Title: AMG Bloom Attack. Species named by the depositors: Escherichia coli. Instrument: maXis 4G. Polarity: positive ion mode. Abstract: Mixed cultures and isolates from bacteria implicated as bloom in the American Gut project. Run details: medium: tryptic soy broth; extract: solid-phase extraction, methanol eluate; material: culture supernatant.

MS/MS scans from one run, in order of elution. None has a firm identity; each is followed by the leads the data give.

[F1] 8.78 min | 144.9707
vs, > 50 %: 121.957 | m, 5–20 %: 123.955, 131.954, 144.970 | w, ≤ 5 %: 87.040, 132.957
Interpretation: Likely inorganic or metal-containing ion. Estimated probability 0.80.

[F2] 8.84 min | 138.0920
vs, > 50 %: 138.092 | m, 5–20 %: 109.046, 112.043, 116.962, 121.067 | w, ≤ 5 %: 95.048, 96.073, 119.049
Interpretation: The ion is C8H12NO+. This scan alone may not settle the call.

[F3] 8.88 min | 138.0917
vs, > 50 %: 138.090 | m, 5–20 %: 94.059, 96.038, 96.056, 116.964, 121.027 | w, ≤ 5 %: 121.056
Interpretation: Ion formula probably C8H12NO+.

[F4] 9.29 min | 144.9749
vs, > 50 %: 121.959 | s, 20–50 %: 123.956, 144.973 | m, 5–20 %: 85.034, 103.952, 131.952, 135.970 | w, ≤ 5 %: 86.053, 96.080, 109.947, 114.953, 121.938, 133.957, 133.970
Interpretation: Likely inorganic or metal-containing ion. Estimated probability 0.80.

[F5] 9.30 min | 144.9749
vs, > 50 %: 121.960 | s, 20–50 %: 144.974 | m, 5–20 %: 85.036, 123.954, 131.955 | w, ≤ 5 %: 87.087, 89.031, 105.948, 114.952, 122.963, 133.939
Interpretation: Likely inorganic or metal-containing ion. Estimated probability 0.80.

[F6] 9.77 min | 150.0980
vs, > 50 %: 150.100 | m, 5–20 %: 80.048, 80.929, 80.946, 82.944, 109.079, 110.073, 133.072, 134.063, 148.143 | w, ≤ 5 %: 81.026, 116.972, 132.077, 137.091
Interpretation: Mass differences fit NH3 to 133.072. Formula: undetermined. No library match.

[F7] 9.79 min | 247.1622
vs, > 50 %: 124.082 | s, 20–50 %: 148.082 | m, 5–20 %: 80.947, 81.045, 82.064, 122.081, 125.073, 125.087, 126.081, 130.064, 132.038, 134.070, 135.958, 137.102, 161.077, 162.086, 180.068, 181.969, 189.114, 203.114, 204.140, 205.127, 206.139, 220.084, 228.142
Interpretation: By mass alone: 122.081 C4H12NO3+. Formula: undetermined. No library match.

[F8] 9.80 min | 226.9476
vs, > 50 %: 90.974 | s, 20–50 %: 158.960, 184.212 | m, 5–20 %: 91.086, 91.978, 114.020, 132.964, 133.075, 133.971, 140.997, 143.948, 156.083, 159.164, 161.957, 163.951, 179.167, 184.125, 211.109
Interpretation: Likely inorganic or metal-containing ion. This scan alone may not settle the call. Estimated probability 0.75.

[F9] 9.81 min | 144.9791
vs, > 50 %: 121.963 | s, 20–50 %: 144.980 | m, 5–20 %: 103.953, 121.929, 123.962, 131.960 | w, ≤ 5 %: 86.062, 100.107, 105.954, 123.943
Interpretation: Likely inorganic or metal-containing ion. Estimated probability 0.80.

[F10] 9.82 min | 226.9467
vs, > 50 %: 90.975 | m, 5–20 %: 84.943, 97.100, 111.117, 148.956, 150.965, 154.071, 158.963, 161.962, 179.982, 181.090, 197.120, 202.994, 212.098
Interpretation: Formula: undetermined. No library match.

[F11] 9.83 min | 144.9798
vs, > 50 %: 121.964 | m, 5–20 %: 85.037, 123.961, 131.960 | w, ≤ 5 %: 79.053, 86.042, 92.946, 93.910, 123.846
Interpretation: Likely inorganic or metal-containing ion. Estimated probability 0.80.

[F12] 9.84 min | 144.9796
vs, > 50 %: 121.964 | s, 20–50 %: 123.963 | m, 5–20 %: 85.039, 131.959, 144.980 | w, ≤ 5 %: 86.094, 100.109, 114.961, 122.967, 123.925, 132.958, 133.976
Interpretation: Likely inorganic or metal-containing ion. Estimated probability 0.80.

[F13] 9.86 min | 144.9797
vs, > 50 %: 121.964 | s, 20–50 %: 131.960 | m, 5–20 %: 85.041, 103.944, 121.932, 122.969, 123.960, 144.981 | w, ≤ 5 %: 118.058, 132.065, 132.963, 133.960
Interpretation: Likely inorganic or metal-containing ion. Estimated probability 0.80.

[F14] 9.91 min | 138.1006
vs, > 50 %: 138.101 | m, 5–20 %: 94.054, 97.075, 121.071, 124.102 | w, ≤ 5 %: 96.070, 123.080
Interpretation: The ion is C5H13N3Na+. This scan alone may not settle the call.

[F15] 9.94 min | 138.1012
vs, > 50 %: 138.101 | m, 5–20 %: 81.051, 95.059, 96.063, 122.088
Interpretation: The ion is C7H12N3+. This scan alone may not settle the call.

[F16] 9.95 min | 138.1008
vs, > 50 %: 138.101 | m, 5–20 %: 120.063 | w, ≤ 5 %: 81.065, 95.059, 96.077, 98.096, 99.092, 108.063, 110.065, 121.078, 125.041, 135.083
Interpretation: The ion is C5H13N3Na+. This scan alone may not settle the call.
